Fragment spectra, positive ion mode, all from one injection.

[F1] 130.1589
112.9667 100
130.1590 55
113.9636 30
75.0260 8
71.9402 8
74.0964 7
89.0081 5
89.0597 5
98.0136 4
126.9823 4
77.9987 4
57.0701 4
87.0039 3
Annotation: The ion is C8H20N+. A better scan would help confirm this. Some main peaks are unassigned, so the spectrum may be mixed. Retention 14.2 min.

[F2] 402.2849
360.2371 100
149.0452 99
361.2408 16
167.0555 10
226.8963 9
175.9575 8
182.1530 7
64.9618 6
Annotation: Likely siloxane background ion. (p = 0.95). Retention 13.7 min.

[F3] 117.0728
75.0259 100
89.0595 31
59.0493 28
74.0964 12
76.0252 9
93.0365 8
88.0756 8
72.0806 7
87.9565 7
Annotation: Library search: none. No formula scored well. Losses from the precursor: C3H6 to 75.0259. Retention 12.8 min.

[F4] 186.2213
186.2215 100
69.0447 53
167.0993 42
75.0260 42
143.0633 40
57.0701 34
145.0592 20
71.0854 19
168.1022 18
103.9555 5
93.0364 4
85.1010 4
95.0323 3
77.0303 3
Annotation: Best ion formula, uncertain: C12H28N+. This spectrum alone may not be enough to confirm it. Some main peaks are unassigned, so the spectrum may be mixed. Retention 12.8 min.

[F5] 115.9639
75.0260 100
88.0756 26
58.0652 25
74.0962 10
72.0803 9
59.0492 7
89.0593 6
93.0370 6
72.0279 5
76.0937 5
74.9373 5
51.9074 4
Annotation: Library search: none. No formula scored well. Retention 14.2 min.

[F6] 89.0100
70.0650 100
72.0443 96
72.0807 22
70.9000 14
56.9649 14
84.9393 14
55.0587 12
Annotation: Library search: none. No formula scored well. Retention 14.4 min.

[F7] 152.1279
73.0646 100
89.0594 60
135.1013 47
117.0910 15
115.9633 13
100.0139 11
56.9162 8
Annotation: [M+NH4]+ of C6H14O3, probably 2-(2-Ethoxyethoxy)ethanol, CCOCCOCCO. Likely class: Organooxygen compounds. (p = 0.80). Retention 13.6 min.
Chance of each structure for C6H14O3 [M+NH4]+: 0.80 2-(2-Ethoxyethoxy)ethanol, CCOCCOCCO | 0.20 other
Fragment ions: 135.1013 = C6H15O3+ | 117.0910 = C6H13O2+ | 89.0594 = C4H9O2+ | 73.0646 = C4H9O+ (piece *CCOCC)

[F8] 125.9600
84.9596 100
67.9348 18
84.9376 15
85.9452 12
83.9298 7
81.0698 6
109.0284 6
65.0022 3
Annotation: Likely inorganic or metal-containing ion. (p = 0.80). Retention 14.5 min.

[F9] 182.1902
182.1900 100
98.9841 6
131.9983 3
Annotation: Best ion formula, uncertain: C12H24N+. A better scan would help confirm this. Retention 13.6 min.

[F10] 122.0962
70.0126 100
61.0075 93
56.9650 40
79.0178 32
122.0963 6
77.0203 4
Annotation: Best ion formula, uncertain: C8H12N+. This spectrum alone may not be enough to confirm it. Some main peaks are unassigned, so the spectrum may be mixed. Retention 14.5 min.

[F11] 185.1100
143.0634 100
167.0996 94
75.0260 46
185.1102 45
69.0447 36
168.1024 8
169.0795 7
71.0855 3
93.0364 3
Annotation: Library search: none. No formula scored well. Losses from the precursor: H2O to 167.0996, C3H6 to 143.0634. Fragments with one fitting formula: 69.0447 C3H5N2+. Retention 14.0 min.

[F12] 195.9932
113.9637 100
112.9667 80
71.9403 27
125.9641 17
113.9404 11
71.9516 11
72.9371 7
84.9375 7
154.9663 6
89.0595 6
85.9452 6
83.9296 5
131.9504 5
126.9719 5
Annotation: Likely inorganic or metal-containing ion. (p = 0.80). Retention 14.2 min.

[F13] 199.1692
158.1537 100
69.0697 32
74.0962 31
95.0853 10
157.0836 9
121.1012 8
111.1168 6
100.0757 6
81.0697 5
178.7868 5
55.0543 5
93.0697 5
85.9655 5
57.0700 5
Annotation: Ion C12H23O2+, likely [M+H]+ of C12H22O2; structure open. Some main peaks are unassigned, so the spectrum may be mixed. Retention 13.9 min.

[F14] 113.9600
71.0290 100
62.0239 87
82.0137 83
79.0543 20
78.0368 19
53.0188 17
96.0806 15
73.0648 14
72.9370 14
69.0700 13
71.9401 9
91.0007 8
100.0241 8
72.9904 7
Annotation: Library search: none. No formula scored well. Retention 14.3 min.

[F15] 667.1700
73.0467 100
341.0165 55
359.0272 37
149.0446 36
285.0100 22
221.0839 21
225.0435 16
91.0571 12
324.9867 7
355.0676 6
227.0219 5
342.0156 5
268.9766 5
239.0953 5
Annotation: Likely siloxane background ion. (p = 0.95). Retention 13.5 min.

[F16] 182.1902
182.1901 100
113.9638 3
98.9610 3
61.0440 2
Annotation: Best ion formula, uncertain: C12H24N+. Retention 13.3 min.

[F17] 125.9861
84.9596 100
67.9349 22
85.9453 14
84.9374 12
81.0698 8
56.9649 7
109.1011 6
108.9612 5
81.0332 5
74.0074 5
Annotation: Likely inorganic or metal-containing ion. A better scan would help confirm this. (p = 0.78). Retention 14.5 min.

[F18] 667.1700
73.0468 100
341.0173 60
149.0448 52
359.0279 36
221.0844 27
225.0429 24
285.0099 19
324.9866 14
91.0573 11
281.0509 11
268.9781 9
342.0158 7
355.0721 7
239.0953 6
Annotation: Likely siloxane background ion. (p = 0.95). Retention 13.8 min.

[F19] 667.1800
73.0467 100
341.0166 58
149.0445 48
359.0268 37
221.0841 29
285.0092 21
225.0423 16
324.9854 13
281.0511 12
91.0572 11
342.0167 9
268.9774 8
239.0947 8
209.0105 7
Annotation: Likely siloxane background ion. (p = 0.95). Retention 13.6 min.

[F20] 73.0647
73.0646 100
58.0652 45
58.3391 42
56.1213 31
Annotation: The ion is C4H9O+. A better scan would help confirm this. Retention 14.3 min.

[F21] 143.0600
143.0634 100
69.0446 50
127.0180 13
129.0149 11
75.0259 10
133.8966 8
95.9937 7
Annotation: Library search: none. Formula candidates: C9H7N2+, score 0.31. Retention 12.7 min.

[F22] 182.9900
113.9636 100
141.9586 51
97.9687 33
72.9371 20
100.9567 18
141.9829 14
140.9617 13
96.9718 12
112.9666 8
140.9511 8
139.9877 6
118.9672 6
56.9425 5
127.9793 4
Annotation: Likely inorganic or metal-containing ion. (p = 0.80). Retention 14.4 min.

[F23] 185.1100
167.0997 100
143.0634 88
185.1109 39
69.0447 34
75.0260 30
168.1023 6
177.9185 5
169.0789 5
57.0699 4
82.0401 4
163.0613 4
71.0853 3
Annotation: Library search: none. No formula scored well. Losses from the precursor: H2O to 167.0997, C3H6 to 143.0634. Fragments with one fitting formula: 69.0447 C3H5N2+. Retention 13.3 min.

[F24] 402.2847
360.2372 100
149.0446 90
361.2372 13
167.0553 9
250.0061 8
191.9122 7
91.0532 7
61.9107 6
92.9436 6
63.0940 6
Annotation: Likely siloxane background ion. (p = 0.95). Retention 13.4 min.

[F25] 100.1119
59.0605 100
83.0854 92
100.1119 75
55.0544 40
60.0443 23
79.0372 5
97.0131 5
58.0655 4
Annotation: The ion is C6H14N+. Likely class: Organonitrogen compounds. (p = 1.00). Retention 12.8 min.
Fragment ions: 100.1119 = C6H14N+ (precursor) | 83.0854 = C6H11+ | 55.0544 = C4H7+

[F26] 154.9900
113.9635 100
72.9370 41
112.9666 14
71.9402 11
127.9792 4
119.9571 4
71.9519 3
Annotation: Likely inorganic or metal-containing ion. (p = 0.80). Retention 14.4 min.

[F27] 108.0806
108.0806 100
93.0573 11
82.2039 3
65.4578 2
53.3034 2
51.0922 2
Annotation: Ion C7H10N+, likely [M+H]+ of C7H9N; structure open. A better scan would help confirm this. (p = 0.82). Retention 14.0 min.
Chance of each structure for C7H9N [M+H]+: 0.14 N-Methylaniline, CNc1ccccc1 | 0.07 2,4-Lutidine, Cc1ccnc(C)c1 | 0.06 o-Toluidine, Cc1ccccc1N | 0.06 4-Methylaniline, Cc1ccc(N)cc1 | 0.67 other
Fragment ions: 108.0806 = C7H10N+ (precursor) | 93.0573 = C6H7N+•

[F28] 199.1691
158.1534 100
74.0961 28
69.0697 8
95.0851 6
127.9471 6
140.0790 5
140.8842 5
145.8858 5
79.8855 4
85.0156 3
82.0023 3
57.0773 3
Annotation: Ion C12H23O2+, likely [M+H]+ of C12H22O2; structure open. Some main peaks are unassigned, so the spectrum may be mixed. Retention 12.8 min.

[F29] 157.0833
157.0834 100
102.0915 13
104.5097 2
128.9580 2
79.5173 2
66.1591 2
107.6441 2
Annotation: Best ion formula, uncertain: C6H14NaO3+. Another ion of the same compound would help confirm this. Retention 13.5 min.

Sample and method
Organisms in the study include: Bacteria, Fungi
Acquired on: Q Exactive Plus
Preparation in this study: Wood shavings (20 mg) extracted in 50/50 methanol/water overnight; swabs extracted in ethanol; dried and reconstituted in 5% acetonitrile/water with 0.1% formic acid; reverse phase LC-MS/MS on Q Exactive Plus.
Run details: extract: 50% methanol soak; material: wood shavings extract; method: reverse phase LC-MS/MS, Q Exactive Plus
Study: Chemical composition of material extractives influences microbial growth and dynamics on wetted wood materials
